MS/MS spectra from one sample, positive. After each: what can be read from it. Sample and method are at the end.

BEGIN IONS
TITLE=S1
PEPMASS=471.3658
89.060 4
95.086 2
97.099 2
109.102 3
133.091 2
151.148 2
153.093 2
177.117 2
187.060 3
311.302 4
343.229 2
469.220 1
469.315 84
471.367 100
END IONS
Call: Best ion formula, uncertain: C25H52NaO6+. This ion alone may not settle the call. It comes off at 6.1 min.

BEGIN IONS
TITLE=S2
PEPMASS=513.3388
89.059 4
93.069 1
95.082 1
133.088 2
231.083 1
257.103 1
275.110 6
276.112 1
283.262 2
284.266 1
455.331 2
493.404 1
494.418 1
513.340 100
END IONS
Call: Small ions: 93.069 C7H9+, 89.059 C4H9O2+. Commonly read as 89.059 (polyethylene glycol unit), though other structures fit. It comes off at 6.0 min.

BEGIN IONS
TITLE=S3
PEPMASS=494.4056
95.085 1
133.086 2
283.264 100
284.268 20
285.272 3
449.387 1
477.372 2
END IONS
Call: Composition C26H56NO7+; not identified further. Some main peaks are unassigned, so the spectrum may be mixed. It comes off at 6.0 min.

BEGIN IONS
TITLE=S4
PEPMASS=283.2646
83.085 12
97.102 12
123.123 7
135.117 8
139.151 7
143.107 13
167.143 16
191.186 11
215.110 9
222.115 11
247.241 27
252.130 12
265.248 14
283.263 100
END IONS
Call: Best ion formula, uncertain: C18H35O2+. Possibly formed in the source. It comes off at 6.0 min.

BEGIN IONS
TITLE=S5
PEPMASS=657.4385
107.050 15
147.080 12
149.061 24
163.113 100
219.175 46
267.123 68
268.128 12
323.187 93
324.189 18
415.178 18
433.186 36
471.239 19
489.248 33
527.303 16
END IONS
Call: Tentatively CC(C)(C)c1cc(CCC(=O)OCC(CO)(CO)COC(=O)CCc2cc(C(C)(C)C)c(O)c(C(C)(C)C)c2)cc(C(C)(C)C)c1O (C39H60O8, [M+H]+). Likely class: Benzene and substituted derivatives. Confidence 0.62. It comes off at 6.0 min.
Peak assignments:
- 107.050 = C7H7O+
- 147.080 = C10H11O+
- 149.061 = C9H9O2+
- 163.113 = C11H15O+
- 219.175 = C15H23O+
- 267.123 = C14H19O5+
- 323.187 = C18H27O5+
- 415.178 = C23H27O7+
- 433.186 = C23H29O8+
- 471.239 = C27H35O7+
- 489.248 = C27H37O8+
- 527.303 = C31H43O7+
Possible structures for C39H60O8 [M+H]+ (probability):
- CC(C)(C)c1cc(CCC(=O)OCC(CO)(CO)COC(=O)CCc2cc(C(C)(C)C)c(O)c(C(C)(C)C)c2)cc(C(C)(C)C)c1O, p=62%
- CC(C)(C)c1cc(CCC(=O)OCC(C)(COC(=O)CCc2cc(C(C)(C)C)c(O)c(C(C)(C)C)c2)C(O)O)cc(C(C)(C)C)c1O, p=7%
- none of these, p=31%

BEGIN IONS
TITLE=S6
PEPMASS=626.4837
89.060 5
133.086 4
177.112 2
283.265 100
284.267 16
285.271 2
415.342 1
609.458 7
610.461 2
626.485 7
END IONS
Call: Tentatively CCCCCCCCCCCCCCCC(=O)OCCOCCOCCOCCOCCOCCOCCOCCO or a related isomer (C32H64O10, [M+NH4]+). Confidence 0.69. It comes off at 5.8 min.
Peak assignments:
- 89.060 = C4H9O2+
- 133.086 = C6H13O3+
- 283.265 = C18H35O2+
- 609.458 = C32H65O10+
- 626.485 = C32H68NO10+ precursor
Possible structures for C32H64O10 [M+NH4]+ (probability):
- CCCCCCCCCCCCCCCC(=O)OCCOCCOCCOCCOCCOCCOCCOCCO, p=69%
- none of these, p=31%

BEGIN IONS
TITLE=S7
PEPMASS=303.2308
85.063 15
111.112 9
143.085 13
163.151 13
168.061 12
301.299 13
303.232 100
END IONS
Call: Composition C18H32NaO2+; not identified further. This ion alone may not settle the call. It comes off at 6.1 min.

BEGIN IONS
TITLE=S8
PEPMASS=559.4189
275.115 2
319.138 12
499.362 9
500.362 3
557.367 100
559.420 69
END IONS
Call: Composition C29H60NaO8+; not identified further. This ion alone may not settle the call. It comes off at 5.9 min.

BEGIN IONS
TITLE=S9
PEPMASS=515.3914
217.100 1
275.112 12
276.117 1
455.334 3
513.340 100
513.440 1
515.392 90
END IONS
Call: Composition C27H56NaO7+; not identified further. This ion alone may not settle the call. It comes off at 6.0 min.

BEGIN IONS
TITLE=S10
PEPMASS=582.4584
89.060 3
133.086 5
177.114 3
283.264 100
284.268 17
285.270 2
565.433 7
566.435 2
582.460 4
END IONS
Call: [M+NH4]+ of C30H60O9; probably CCCCCCCCCCCCCCCC(=O)OCCOCCOCCOCCOCCOCCOCCO or a near isomer. Confidence 0.75. It comes off at 5.9 min.
Peak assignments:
- 133.086 = C6H13O3+
- 283.264 = C18H35O2+
- 565.433 = C30H61O9+
- 582.460 = C30H64NO9+ precursor
Possible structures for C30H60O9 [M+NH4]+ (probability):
- CCCCCCCCCCCCCCCC(=O)OCCOCCOCCOCCOCCOCCOCCO, p=75%
- none of these, p=25%

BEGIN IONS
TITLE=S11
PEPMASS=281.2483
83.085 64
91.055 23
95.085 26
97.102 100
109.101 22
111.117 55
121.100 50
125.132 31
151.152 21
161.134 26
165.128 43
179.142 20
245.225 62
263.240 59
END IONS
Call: A weak lead: FA 18:2, C18H32O2, [M+H]+. Confidence 0.52. It comes off at 6.1 min.
Peak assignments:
- 83.085 = C6H11+
- 91.055 = C7H7+
- 95.085 = C7H11+
- 97.102 = C7H13+
- 109.101 = C8H13+
- 111.117 = C8H15+
- 125.132 = C9H17+
- 165.128 = C11H17O+
- 245.225 = C18H29+

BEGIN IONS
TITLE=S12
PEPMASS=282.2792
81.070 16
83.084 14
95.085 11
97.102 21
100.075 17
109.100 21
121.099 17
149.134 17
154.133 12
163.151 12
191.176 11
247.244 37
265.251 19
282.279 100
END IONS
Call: Composition C18H36NO+; not identified further. Possibly formed in the source. It comes off at 6.0 min.

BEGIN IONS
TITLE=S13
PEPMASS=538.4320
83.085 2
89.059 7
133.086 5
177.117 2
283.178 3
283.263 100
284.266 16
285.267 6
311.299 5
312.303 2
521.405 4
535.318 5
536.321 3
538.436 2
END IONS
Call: [M+NH4]+ of C28H56O8; probably CCCCCCCCCCCCCCCC(=O)OCCOCCOCCOCCOCCOCCO or a near isomer. Confidence 0.71. It comes off at 6.0 min.
Peak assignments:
- 283.263 = C18H35O2+
- 521.405 = C28H57O8+
- 538.436 = C28H60NO8+ precursor
Possible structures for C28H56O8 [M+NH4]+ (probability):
- CCCCCCCCCCCCCCCC(=O)OCCOCCOCCOCCOCCOCCO, p=71%
- none of these, p=29%

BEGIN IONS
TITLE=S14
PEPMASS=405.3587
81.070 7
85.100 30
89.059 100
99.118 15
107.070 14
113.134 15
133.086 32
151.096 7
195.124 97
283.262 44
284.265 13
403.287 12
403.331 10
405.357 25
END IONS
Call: Tentatively 2-[2-[2-(2-pentadecoxyethoxy)ethoxy]ethoxy]ethanol, CCCCCCCCCCCCCCCOCCOCCOCCOCCO or a related isomer (C23H48O5, [M+H]+). Likely class: Organooxygen compounds. This scan alone may not settle the call. Confidence 0.60. It comes off at 6.2 min.
Peak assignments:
- 81.070 = C6H9+
- 99.118 = C7H15+
- 107.070 = C4H11O3+
- 151.096 = C6H15O4+
- 195.124 = C8H19O5+
- 405.357 = C23H49O5+ precursor
Possible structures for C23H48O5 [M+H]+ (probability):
- 2-[2-[2-(2-pentadecoxyethoxy)ethoxy]ethoxy]ethanol, CCCCCCCCCCCCCCCOCCOCCOCCOCCO, p=60%
- none of these, p=40%

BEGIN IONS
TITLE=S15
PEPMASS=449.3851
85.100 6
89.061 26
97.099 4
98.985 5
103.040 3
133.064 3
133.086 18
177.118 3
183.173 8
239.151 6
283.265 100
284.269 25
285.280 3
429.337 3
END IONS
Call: Composition C25H53O6+; not identified further. This scan alone may not settle the call. Some main peaks are unassigned, so the spectrum may be mixed. It comes off at 6.1 min.

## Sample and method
Source: Homo sapiens
Mass spectrometer: maXis
Preparation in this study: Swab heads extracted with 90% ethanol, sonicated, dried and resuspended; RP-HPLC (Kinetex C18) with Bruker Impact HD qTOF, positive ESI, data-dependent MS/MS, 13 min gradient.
Material: feces (swab extract)
Method: RP C18 LC-MS/MS positive, maXis qTOF
Extract: 90% ethanol
Data set: AMG 500 antibiotics 09222016
Repository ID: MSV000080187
